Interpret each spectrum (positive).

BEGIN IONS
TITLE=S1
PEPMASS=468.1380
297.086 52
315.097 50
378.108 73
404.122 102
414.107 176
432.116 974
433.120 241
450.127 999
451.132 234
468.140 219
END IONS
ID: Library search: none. Candidate ion formulas, none certain: C23H22N3O8+ (score 0.28, explains 76%). Retention 3.9 min.

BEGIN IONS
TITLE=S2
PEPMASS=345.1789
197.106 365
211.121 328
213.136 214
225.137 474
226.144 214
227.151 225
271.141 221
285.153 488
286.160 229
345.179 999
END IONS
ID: Composition C19H25N2O4+; not identified further. This scan alone may not settle the call. Retention 3.9 min.

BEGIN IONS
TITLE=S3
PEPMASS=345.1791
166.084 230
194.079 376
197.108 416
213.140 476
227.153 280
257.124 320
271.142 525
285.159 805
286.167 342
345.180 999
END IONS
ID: [M+H]+ of C19H24N2O4; best candidate, uncertain: CC1=NC(=Cc2[nH]c(C)c(CCC(=O)O)c2C)C(C)=C1CCC(=O)O. Retention 3.9 min.

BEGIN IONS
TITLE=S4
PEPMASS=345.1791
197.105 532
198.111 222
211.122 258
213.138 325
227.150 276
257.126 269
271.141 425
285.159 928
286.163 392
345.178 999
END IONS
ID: [M+H]+ of C19H24N2O4; best candidate, uncertain: CC1=NC(=Cc2[nH]c(C)c(CCC(=O)O)c2C)C(C)=C1CCC(=O)O. Likely class: Tetrapyrroles and derivatives. Estimated probability 0.55. Retention 4.0 min.
Candidates for C19H24N2O4 [M+H]+, with the chance of each: CC1=NC(=Cc2[nH]c(C)c(CCC(=O)O)c2C)C(C)=C1CCC(=O)O, p=55%; CC1=NC(=Cc2[nH]c(C)c(CCC(=O)O)c2C)C(CCC(=O)O)=C1C (in silico), p=3%; none of these, p=42%

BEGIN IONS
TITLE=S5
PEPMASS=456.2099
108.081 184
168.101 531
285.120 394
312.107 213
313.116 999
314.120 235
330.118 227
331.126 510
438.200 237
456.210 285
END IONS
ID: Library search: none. Formula: undetermined. Fragments with one fitting formula: 108.081 C7H10N+. Retention 4.1 min.

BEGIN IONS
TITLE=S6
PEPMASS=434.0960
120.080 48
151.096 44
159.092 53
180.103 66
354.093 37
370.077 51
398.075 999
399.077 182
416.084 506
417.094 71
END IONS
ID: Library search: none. Candidate ion formulas, none certain: C19H22ClNNaO7+ (score 0.31, explains 70%). Retention 4.1 min.

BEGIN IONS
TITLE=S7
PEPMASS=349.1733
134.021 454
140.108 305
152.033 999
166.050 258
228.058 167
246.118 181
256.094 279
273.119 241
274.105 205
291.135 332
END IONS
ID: Tentative composition C18H25N2O5+. Retention 4.1 min.

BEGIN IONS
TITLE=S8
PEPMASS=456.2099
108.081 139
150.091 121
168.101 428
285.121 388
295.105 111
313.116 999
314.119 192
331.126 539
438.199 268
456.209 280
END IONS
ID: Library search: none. Candidate ion formulas, none certain: C20H36NNaO7P+ (score 0.14, explains 83%). Fragments with one fitting formula: 150.091 C9H12NO+, 108.081 C7H10N+. Retention 4.2 min.

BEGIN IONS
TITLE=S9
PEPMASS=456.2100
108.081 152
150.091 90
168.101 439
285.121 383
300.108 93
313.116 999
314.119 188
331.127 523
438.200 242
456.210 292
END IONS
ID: C24H30N3O6+; most likely C24H29N3O6 as [M+H]+. No structure assigned. Retention 4.2 min.

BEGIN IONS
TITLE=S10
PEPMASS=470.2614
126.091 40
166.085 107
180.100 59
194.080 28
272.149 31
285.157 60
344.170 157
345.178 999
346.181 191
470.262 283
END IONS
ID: Tentative composition C26H36N3O5+. This scan alone may not settle the call. Retention 4.2 min.

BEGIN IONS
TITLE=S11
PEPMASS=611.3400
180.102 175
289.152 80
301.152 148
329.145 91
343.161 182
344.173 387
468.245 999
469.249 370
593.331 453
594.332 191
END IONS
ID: C33H47N4O7+; most likely C33H46N4O7 as [M+H]+. No structure assigned. Likely class: Tetrapyrroles and derivatives. Estimated probability 0.96. Retention 4.3 min.
Candidates for C33H46N4O7 [M+H]+, with the chance of each: CCC1C(C=C2NC(Cc3[nH]c(CC4NC(=O)C(C(C)O)=C4C)c(C)c3CCC(=O)O)=C(CCC(=O)O)C2C)NC(=O)C1C, p=6%; CC=C1C(O)NC(Cc2[nH]c(C=c3[nH]c(=C(O)C4NC(=O)C(C)C4CC)c(C)c3CCC(=O)O)c(CCC(=O)O)c2C)C1C, p=6%; none of these, p=88%

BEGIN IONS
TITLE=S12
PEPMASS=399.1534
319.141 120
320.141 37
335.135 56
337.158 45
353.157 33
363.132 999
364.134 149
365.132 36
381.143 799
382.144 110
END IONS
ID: C21H23N2O6+; most likely C21H22N2O6 as [M+H]+. No structure assigned. Estimated probability 0.77. Retention 4.3 min.

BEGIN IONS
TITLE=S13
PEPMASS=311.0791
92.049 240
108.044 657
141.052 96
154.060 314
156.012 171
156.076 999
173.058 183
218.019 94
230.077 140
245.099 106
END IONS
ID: [M+H]+ of C12H14N4O4S, probably Sulfadimethoxine, COc1cc(NS(=O)(=O)c2ccc(N)cc2)nc(OC)n1. Likely class: Benzene and substituted derivatives. Estimated probability 0.74. Retention 4.3 min.
Candidates for C12H14N4O4S [M+H]+, with the chance of each: Sulfadimethoxine, COc1cc(NS(=O)(=O)c2ccc(N)cc2)nc(OC)n1, p=74%; Sulfadoxine, COc1ncnc(NS(=O)(=O)c2ccc(N)cc2)c1OC, p=8%; sulphamoprine, COc1cc(OC)nc(NS(=O)(=O)c2ccc(N)cc2)n1, p=7%; none of these, p=11%

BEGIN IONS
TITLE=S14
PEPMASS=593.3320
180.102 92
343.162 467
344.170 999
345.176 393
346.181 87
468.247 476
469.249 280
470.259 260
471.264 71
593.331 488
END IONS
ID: C33H45N4O6+; most likely C33H44N4O6 as [M+H]+. No structure assigned. Retention 4.4 min.

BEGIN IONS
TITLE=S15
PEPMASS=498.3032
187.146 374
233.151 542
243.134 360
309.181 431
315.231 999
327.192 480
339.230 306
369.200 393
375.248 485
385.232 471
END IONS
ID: Composition C26H44NO8+; not identified further. This scan alone may not settle the call. Much of the strong signal is not assigned to this ion. Retention 4.4 min.

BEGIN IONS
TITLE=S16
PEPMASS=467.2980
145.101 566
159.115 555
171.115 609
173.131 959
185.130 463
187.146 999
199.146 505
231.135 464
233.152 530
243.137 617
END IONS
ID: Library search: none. Formula: undetermined. Fragments with one fitting formula: 145.101 C11H13+. Retention 4.5 min.

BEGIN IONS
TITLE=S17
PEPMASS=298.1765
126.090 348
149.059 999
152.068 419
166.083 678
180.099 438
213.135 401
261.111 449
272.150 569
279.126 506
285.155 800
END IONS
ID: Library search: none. Formula: undetermined. Retention 4.5 min.

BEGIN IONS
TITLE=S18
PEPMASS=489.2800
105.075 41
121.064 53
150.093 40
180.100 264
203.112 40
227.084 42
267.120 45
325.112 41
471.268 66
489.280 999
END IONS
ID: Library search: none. Formula: undetermined. Retention 4.5 min.

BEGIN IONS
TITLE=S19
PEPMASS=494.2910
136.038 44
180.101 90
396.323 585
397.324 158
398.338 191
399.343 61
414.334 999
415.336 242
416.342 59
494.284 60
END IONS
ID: C27H44NO5S+; most likely C27H43NO5S as [M+H]+. No structure assigned. Retention 4.5 min.

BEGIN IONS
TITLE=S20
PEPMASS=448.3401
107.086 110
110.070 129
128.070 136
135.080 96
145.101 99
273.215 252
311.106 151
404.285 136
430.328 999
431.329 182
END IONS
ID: Tentative composition C27H46NO4+. Retention 4.5 min.

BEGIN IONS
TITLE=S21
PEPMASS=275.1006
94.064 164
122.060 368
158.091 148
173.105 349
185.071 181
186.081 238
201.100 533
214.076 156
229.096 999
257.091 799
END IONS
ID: C14H15N2O4+; most likely C14H14N2O4 as [M+H]+. No structure assigned. Estimated probability 0.90. Retention 4.5 min.

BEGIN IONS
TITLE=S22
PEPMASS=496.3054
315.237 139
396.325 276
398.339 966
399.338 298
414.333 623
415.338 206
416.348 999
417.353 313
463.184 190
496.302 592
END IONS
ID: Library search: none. Formula: undetermined. Retention 4.5 min.

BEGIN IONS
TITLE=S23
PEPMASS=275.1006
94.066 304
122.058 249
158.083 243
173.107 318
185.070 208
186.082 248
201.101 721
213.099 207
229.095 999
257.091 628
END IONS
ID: C14H15N2O4+; most likely C14H14N2O4 as [M+H]+. No structure assigned. Estimated probability 0.90. Retention 4.6 min.

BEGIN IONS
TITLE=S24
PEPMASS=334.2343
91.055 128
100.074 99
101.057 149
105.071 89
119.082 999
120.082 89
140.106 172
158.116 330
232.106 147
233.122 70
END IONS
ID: Tentative composition C20H32NO3+. This scan alone may not settle the call. Much of the strong signal is not assigned to this ion. Retention 4.6 min.

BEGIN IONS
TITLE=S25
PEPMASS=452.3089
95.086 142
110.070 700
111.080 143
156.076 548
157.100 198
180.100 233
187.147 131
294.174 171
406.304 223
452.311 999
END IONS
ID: Tentative composition C24H42N3O5+. Retention 4.6 min.

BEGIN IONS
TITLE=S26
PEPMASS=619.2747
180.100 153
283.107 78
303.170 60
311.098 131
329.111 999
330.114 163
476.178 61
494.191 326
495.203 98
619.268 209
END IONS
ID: C33H39N4O8+; most likely C33H38N4O8 as [M+H]+. No structure assigned. Likely class: Tetrapyrroles and derivatives. Estimated probability 0.90. Retention 4.6 min.

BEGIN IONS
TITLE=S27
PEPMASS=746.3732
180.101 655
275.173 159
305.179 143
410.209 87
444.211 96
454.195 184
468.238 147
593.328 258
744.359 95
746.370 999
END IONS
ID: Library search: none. Formula: undetermined. Retention 4.7 min.

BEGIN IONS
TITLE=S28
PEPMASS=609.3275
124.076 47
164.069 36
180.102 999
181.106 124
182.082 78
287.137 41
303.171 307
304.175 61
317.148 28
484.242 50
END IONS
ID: C33H45N4O7+; most likely C33H44N4O7 as [M+H]+. No structure assigned. Likely class: Tetrapyrroles and derivatives. Estimated probability 0.87. Retention 4.7 min.
Candidates for C33H44N4O7 [M+H]+, with the chance of each: CCC1=C(C)C(Cc2[nH]c(Cc3[nH]c(CC4NC(=O)C(C)=C4CCO)c(C)c3CCC(=O)O)c(CCC(=O)O)c2C)NC1=O, p=30%; CC=C1C(=O)NC(Cc2[nH]c(Cc3[nH]c(=CC4NC(=O)C(C)C4CC)c(=CO)c3CCC(=O)O)c(CCC(=O)O)c2C)C1C, p=4%; CCC1C(=O)NC(Cc2[nH]c(Cc3[nH]c(C=C4NC(=O)C(C)C4CC)c(C)c3CCC(=O)O)c(CCC(=O)O)c2C)C1=CO, p=4%; none of these, p=62%

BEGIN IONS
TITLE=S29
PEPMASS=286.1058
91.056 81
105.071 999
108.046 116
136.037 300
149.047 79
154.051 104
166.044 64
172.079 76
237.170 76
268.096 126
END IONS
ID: Composition C16H16NO4+; not identified further. This scan alone may not settle the call. Retention 4.9 min.

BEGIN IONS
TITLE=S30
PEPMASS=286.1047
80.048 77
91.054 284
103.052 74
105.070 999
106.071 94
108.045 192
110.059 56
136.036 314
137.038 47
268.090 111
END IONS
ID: C16H16NO4+; most likely C16H15NO4 as [M+H]+. No structure assigned. This scan alone may not settle the call. Estimated probability 0.89. Retention 4.9 min.

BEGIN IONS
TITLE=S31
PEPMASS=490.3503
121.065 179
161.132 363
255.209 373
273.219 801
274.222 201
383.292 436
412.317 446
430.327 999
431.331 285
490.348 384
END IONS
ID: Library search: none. Formula: undetermined. Fragments with one fitting formula: 161.132 C12H17+, 121.065 C8H9O+. Retention 5.0 min.

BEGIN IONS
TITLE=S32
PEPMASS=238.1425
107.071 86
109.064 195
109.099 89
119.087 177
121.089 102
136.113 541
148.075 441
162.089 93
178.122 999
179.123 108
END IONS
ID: C13H20NO3+; most likely C13H19NO3 as [M+H]+. No structure assigned. This scan alone may not settle the call. Estimated probability 0.88. Retention 5.2 min.

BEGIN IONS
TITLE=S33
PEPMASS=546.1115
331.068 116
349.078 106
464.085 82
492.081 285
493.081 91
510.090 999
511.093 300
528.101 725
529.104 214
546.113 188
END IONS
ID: C27H20N3O10+; most likely C27H19N3O10 as [M+H]+. No structure assigned. Estimated probability 0.88. Retention 5.3 min.
Candidates for C27H19N3O10 [M+H]+, with the chance of each: O=C(O)c1cc(N=C2C=C(Nc3ccc(O)c(C(=O)O)c3)C(=Nc3ccc(O)c(C(=O)O)c3)C=C2O)ccc1O, p=17%; none of these, p=83%

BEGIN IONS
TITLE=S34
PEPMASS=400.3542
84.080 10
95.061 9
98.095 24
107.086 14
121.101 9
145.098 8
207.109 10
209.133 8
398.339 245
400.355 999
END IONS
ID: Tentative composition C27H46NO+. Retention 5.4 min.

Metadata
Organisms in the study include: Homo sapiens, Bacteria
MS platform: Orbitrap Fusion
Study design: Fecal samples from patients with ulcerative colitis of varying endoscopic severity were profiled by metabolomics and TMT metaproteomics. The design compares severity groups (UC 1 to 5) based on clinical endoscopic scores.
Preparation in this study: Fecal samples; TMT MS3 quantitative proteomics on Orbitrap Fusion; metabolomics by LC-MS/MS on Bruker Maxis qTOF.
Data set: UC Severity Multiomics MSV000082094
